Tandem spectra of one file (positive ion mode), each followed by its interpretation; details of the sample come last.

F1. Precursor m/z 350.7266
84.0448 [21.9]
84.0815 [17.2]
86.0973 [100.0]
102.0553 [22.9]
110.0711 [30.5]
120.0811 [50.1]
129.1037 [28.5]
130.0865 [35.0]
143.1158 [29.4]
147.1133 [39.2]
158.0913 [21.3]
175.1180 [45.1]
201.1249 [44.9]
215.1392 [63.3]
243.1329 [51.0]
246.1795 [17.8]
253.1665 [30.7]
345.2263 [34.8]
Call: Fragments with one fitting formula: 102.0553 C4H8NO2+, 86.0973 C5H12N+, 84.0815 C5H10N+. No confident formula. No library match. RT 178 s.

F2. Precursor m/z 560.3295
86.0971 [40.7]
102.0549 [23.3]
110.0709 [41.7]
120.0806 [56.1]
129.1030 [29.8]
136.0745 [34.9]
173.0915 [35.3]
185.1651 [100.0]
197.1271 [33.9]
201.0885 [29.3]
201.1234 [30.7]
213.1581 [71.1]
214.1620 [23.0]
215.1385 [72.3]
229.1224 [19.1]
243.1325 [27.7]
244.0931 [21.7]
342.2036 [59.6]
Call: Best ion formula, uncertain: C25H46N5O9+. RT 179 s.
Peak assignments: 342.2036 C16H28N3O5+ | 244.0931 C9H14N3O5+ | 229.1224 C15H17O2+ | 215.1385 C10H19N2O3+ | 201.1234 C9H17N2O3+ | 201.0885 C8H13N2O4+ | 185.1651 C10H21N2O+ | 173.0915 C7H13N2O3+ | 110.0709 C5H8N3+ | 102.0549 C4H8NO2+ | 86.0971 C5H12N+

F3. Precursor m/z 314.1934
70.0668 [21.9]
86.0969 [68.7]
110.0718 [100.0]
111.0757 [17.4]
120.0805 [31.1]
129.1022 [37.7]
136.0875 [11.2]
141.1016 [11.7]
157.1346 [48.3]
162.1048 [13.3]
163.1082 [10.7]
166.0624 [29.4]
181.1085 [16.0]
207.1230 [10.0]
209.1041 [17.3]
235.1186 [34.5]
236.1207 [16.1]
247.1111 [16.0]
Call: Fragments with one fitting formula: 86.0969 C5H12N+, 70.0668 C4H8N+. No confident formula. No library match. RT 179 s.

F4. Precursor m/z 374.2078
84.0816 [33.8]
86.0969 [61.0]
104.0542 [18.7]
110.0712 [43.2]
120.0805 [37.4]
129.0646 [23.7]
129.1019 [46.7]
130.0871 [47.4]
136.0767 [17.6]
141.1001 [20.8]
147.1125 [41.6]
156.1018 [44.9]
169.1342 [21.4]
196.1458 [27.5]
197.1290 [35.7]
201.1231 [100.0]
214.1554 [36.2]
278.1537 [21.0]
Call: Best ion formula, uncertain: C20H28N3O4+. Another ion of the same compound would help confirm this. RT 180 s.
Peak assignments: 278.1537 C19H20NO+ | 214.1554 C10H20N3O2+ | 201.1231 C9H17N2O3+ | 197.1290 C10H17N2O2+ | 196.1458 C10H18N3O+ | 169.1342 C9H17N2O+ | 156.1018 C8H14NO2+ | 147.1125 C6H15N2O2+ | 136.0767 C8H10NO+ | 130.0871 C6H12NO2+ | 129.0646 C5H9N2O2+ | 110.0712 C5H8N3+ | 86.0969 C5H12N+ | 84.0816 C5H10N+

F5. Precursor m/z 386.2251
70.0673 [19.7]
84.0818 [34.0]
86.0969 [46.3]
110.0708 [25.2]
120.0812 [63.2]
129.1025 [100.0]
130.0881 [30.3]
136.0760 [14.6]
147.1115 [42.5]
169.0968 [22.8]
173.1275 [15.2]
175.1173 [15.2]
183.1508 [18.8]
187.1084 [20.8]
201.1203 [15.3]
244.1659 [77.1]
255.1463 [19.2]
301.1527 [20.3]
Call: Fragments with one fitting formula: 147.1115 C6H15N2O2+, 130.0881 C6H12NO2+, 86.0969 C5H12N+, 84.0818 C5H10N+. No confident formula. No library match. RT 180 s.

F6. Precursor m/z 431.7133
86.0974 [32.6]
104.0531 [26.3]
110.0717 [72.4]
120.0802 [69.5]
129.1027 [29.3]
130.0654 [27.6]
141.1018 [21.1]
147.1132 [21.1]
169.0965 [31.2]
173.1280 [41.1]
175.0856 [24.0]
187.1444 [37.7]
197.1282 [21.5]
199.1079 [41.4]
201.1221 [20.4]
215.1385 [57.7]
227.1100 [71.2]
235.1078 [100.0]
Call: Fragments with one fitting formula: 86.0974 C5H12N+. No confident formula. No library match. RT 180 s.

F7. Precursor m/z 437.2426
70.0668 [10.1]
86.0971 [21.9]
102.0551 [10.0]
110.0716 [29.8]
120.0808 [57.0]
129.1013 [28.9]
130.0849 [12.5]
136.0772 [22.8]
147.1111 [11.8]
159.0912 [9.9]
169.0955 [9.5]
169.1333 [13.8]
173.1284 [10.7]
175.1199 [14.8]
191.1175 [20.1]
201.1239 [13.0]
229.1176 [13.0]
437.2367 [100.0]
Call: Fragments with one fitting formula: 147.1111 C6H15N2O2+, 102.0551 C4H8NO2+, 86.0971 C5H12N+, 70.0668 C4H8N+. Tentative formulas, best first: C26H33N2O4+ (score 0.13, explains 93%). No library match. RT 181 s.

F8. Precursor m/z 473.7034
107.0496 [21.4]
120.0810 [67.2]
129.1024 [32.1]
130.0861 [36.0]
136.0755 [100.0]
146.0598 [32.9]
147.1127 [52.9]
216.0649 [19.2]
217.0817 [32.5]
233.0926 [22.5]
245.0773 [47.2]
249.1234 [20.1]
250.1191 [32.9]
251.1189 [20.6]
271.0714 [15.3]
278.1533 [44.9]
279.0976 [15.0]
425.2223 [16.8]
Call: No confident formula. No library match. RT 181 s.

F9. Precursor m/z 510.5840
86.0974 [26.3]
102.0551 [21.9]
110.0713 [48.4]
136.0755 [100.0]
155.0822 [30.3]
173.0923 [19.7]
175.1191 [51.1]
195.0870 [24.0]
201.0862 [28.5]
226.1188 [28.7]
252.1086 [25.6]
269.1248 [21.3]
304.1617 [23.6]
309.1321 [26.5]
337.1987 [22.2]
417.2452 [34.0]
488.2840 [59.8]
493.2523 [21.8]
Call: Fragments with one fitting formula: 102.0551 C4H8NO2+, 86.0974 C5H12N+. No confident formula. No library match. RT 181 s.

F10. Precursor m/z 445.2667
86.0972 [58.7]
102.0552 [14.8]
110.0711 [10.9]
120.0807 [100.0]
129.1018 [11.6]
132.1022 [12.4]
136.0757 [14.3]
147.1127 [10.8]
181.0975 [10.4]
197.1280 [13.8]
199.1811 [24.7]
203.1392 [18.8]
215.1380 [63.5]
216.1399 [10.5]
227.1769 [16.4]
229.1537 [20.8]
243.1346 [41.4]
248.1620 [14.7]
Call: Likely formula C20H36N4O7 ([M+H]+, ion C20H37N4O7+). RT 182 s.
Peak assignments: 243.1346 C11H19N2O4+ | 229.1537 C11H21N2O3+ | 227.1769 C12H23N2O2+ | 215.1380 C10H19N2O3+ | 203.1392 C9H19N2O3+ | 199.1811 C11H23N2O+ | 197.1280 C10H17N2O2+ | 181.0975 C9H13N2O2+ | 147.1127 C6H15N2O2+ | 136.0757 C8H10NO+ | 132.1022 C6H14NO2+ | 110.0711 C5H8N3+ | 102.0552 C4H8NO2+ | 86.0972 C5H12N+

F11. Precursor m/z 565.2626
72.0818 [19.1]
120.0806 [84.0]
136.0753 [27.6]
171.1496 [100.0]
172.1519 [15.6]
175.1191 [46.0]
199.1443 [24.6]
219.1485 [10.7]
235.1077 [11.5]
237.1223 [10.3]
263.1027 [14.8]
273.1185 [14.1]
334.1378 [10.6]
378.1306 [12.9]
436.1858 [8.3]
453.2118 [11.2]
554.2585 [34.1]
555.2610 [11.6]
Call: Fragments with one fitting formula: 72.0818 C4H10N+. No confident formula. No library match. RT 182 s.

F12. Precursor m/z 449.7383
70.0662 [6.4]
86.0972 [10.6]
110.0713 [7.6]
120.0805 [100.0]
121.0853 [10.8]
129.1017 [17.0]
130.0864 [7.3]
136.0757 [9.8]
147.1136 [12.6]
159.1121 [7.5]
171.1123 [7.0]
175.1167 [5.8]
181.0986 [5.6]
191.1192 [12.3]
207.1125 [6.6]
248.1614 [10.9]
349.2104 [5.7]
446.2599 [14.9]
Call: Fragments with one fitting formula: 86.0972 C5H12N+, 70.0662 C4H8N+. No confident formula. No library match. RT 183 s.

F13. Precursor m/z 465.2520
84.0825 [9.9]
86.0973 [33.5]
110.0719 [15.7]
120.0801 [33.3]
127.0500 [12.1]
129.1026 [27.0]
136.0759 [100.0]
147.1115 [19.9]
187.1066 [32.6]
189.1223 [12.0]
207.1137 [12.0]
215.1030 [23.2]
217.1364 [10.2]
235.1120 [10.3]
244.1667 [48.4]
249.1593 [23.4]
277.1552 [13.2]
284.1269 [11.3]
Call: Fragments with one fitting formula: 147.1115 C6H15N2O2+, 86.0973 C5H12N+, 84.0825 C5H10N+. Tentative formulas, best first: C26H33N4O4+ (score 0.13, explains 93%). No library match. RT 184 s.

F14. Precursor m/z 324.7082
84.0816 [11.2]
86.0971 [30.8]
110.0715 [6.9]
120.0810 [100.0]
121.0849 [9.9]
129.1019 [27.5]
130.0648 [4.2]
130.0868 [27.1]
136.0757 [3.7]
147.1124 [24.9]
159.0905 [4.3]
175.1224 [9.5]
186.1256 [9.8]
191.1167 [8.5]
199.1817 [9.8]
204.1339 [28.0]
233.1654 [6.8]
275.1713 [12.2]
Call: Fragments with one fitting formula: 86.0971 C5H12N+, 84.0816 C5H10N+. No confident formula. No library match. RT 184 s.

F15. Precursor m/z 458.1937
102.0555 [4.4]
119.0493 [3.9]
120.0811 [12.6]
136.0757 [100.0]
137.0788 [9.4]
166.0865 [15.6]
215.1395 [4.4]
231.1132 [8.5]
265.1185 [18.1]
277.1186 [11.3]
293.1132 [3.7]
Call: Tentatively Tyr-Glu-Phe, NC(Cc1ccc(O)cc1)C(=O)NC(CCC(=O)O)C(=O)NC(Cc1ccccc1)C(=O)O or a related isomer (C23H27N3O7, [M+H]+). RT 184 s.
Structure candidates for C23H27N3O7 [M+H]+, most likely first: Tyr-Glu-Phe, NC(Cc1ccc(O)cc1)C(=O)NC(CCC(=O)O)C(=O)NC(Cc1ccccc1)C(=O)O: 0.63 | Tyr-Phe-Glu, NC(Cc1ccc(O)cc1)C(=O)NC(Cc1ccccc1)C(=O)NC(CCC(=O)O)C(=O)O: 0.04 | not listed: 0.33
Peak assignments: 277.1186 C14H17N2O4+ | 265.1185 C13H17N2O4+ | 231.1132 C13H15N2O2+ | 215.1395 C10H19N2O3+ | 166.0865 C9H12NO2+ | 136.0757 C8H10NO+ | 102.0555 C4H8NO2+

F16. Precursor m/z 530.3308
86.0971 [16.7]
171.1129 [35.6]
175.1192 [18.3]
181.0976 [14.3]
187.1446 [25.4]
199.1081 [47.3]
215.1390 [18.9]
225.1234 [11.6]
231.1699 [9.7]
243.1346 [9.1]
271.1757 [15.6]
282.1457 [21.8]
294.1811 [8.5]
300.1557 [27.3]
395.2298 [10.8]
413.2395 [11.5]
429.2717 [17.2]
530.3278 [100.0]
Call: Best ion formula, uncertain: C23H44N7O7+. A better scan would help confirm this. RT 185 s.
Peak assignments: 530.3278 C23H44N7O7+ (precursor) | 429.2717 C20H37N4O6+ | 413.2395 C19H33N4O6+ | 300.1557 C13H22N3O5+ | 294.1811 C15H24N3O3+ | 231.1699 C11H23N2O3+ | 225.1234 C11H17N2O3+ | 215.1390 C10H19N2O3+ | 199.1081 C9H15N2O3+ | 187.1446 C9H19N2O2+ | 181.0976 C9H13N2O2+ | 175.1192 C6H15N4O2+ | 171.1129 C8H15N2O2+ | 86.0971 C5H12N+

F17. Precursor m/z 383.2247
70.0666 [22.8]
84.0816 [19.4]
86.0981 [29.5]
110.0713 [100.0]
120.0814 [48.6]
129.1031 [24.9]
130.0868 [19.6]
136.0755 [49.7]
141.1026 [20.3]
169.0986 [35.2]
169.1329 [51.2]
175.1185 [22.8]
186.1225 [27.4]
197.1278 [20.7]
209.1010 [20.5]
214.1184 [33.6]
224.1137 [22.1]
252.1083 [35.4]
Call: Fragments with one fitting formula: 86.0981 C5H12N+, 84.0816 C5H10N+, 70.0666 C4H8N+. No confident formula. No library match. RT 185 s.

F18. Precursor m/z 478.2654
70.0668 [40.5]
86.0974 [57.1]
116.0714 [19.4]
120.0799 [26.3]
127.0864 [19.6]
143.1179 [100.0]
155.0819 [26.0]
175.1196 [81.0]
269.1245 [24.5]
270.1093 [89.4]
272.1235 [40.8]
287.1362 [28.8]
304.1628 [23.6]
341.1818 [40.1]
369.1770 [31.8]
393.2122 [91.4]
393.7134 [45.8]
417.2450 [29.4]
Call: Likely formula C21H37N5O6 ([M+Na]+, ion C21H37N5NaO6+). Another ion of the same compound would help confirm this. RT 186 s.
Peak assignments: 417.2450 C20H34N4NaO4+ | 143.1179 C7H15N2O+ | 127.0864 C6H11N2O+ | 116.0714 C5H10NO2+ | 86.0974 C5H12N+ | 70.0668 C4H8N+

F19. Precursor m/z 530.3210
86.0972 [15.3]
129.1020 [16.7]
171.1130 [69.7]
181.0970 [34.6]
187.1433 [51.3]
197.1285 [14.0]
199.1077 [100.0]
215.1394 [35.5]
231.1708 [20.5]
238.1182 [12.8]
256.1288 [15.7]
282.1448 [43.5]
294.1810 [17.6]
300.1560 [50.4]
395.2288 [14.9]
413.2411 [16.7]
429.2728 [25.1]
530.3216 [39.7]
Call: Likely formula C24H43N5O8 ([M+H]+, ion C24H44N5O8+). Class: Polypeptides. A better scan would help confirm this. RT 186 s.
Structure candidates for C24H43N5O8 [M+H]+, most likely first: CC(C)CC(NC(=O)C(NC(=O)C1CCCN1C(=O)C(N)C(C)O)C(C)O)C(=O)NC(C(=O)O)C(C)C (in silico): 0.05 | CCC(C)C(NC(=O)C(NC(=O)C1CCCN1C(=O)C(N)C(C)O)C(C)O)C(=O)NC(C(=O)O)C(C)C (in silico): 0.05 | not listed: 0.90
Peak assignments: 530.3216 C24H44N5O8+ (precursor) | 429.2728 C20H37N4O6+ | 413.2411 C19H33N4O6+ | 395.2288 C19H31N4O5+ | 300.1560 C13H22N3O5+ | 294.1810 C15H24N3O3+ | 282.1448 C13H20N3O4+ | 256.1288 C11H18N3O4+ | 238.1182 C11H16N3O3+ | 231.1708 C11H23N2O3+ | 215.1394 C10H19N2O3+ | 199.1077 C9H15N2O3+ | 197.1285 C10H17N2O2+ | 187.1433 C9H19N2O2+ | 181.0970 C9H13N2O2+ | 171.1130 C8H15N2O2+ | 86.0972 C5H12N+

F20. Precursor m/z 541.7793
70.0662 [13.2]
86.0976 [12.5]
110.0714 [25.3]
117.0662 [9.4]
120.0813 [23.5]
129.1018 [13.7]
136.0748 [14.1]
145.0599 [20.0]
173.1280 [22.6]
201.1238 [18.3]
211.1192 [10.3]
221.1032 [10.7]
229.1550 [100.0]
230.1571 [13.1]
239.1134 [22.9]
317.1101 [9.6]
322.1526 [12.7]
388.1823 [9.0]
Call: Fragments with one fitting formula: 86.0976 C5H12N+, 70.0662 C4H8N+. No confident formula. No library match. RT 187 s.

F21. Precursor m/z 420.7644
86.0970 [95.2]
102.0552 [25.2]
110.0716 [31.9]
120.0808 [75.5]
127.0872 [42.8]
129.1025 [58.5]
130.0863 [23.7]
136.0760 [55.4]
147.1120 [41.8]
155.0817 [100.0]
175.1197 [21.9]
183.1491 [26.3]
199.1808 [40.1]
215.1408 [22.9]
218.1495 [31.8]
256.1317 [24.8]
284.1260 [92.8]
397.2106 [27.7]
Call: Fragments with one fitting formula: 102.0552 C4H8NO2+, 86.0970 C5H12N+. No confident formula. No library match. RT 187 s.

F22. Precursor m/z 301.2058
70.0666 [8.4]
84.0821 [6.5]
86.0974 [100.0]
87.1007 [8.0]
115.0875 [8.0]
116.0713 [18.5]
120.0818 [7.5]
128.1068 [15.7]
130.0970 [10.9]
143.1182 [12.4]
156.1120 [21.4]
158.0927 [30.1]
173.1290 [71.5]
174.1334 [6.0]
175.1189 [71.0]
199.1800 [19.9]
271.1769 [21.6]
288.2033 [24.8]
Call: Fragments with one fitting formula: 115.0875 C5H11N2O+, 86.0974 C5H12N+, 84.0821 C5H10N+, 70.0666 C4H8N+. No confident formula. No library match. RT 188 s.

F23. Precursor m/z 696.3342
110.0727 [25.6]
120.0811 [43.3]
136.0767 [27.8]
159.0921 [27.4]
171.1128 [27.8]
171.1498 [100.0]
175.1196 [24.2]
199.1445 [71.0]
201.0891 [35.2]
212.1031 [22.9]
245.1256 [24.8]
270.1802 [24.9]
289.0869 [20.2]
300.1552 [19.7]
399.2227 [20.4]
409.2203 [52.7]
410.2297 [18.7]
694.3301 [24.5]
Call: No confident formula. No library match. RT 188 s.

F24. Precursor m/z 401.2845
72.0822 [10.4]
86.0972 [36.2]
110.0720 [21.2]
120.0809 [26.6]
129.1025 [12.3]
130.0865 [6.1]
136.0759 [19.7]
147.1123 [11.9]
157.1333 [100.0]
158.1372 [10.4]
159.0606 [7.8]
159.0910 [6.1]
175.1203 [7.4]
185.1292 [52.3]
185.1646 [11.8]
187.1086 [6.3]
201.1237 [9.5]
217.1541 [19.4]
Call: Fragments with one fitting formula: 86.0972 C5H12N+, 72.0822 C4H10N+. Tentative formulas, best first: C21H41N2O3S+ (score 0.18, explains 96%). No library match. RT 189 s.

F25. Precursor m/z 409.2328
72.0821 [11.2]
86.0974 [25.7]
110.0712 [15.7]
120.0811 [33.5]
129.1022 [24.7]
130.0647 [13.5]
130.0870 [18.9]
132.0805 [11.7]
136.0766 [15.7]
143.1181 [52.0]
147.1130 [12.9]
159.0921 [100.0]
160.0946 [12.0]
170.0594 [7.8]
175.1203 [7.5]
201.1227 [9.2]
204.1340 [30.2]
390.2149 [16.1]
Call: Best ion formula, uncertain: C17H29N8O4+. The call may need more than this one scan. RT 189 s.
Peak assignments: 204.1340 C8H18N3O3+ | 170.0594 C11H8NO+ | 159.0921 C10H11N2+ | 147.1130 C6H15N2O2+ | 143.1181 C7H15N2O+ | 136.0766 C8H10NO+ | 132.0805 C9H10N+ | 130.0870 C6H12NO2+ | 130.0647 C9H8N+ | 110.0712 C5H8N3+ | 86.0974 C5H12N+ | 72.0821 C4H10N+

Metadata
Sample origin: Mus musculus
Mass spectrometer: impact
Method: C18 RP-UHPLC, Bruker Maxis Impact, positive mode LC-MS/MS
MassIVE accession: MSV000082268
